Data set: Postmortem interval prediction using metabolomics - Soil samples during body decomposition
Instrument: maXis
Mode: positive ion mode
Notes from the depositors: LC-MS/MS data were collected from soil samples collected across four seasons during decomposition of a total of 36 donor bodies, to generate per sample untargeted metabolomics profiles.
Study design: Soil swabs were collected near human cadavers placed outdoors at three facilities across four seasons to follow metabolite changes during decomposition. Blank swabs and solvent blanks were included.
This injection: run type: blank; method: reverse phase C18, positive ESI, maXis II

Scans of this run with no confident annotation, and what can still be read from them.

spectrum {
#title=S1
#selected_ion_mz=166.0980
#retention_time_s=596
148.087:1000 C8H10N3+ (loss of H2O),124.086:669 C6H10N3+ (loss of C2H2O),149.086:449,125.081:140
}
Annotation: Likely formula C8H11N3O ([M+H]+, ion C8H12N3O+). A better scan would help confirm this.
Ranked candidates for C8H11N3O [M+H]+: N-(2,4-diaminophenyl)acetamide, CC(=O)Nc1ccc(N)cc1N 4%; CC(=O)Nc1ccc(C)c(N)n1 (in silico) 3%; CC(=O)Nc1nc(N)ccc1C (in silico) 3%; CC(=O)Nc1cc(C)cc(N)n1 (in silico) 3%; other 87%

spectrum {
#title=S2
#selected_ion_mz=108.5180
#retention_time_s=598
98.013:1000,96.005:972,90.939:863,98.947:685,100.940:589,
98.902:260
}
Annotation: Reads as inorganic or metal-containing ion. A better scan would help confirm this.

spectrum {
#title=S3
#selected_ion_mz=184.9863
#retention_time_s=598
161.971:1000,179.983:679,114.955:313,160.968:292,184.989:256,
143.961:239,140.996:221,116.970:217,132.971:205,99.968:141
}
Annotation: Reads as inorganic or metal-containing ion. A better scan would help confirm this.

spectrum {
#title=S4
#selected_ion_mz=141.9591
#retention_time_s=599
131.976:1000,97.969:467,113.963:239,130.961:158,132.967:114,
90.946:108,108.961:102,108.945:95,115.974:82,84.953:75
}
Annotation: Reads as inorganic or metal-containing ion. A better scan would help confirm this.

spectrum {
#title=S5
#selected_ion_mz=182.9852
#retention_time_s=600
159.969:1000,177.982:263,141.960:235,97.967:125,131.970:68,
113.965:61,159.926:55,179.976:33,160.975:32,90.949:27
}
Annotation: Reads as inorganic or metal-containing ion.
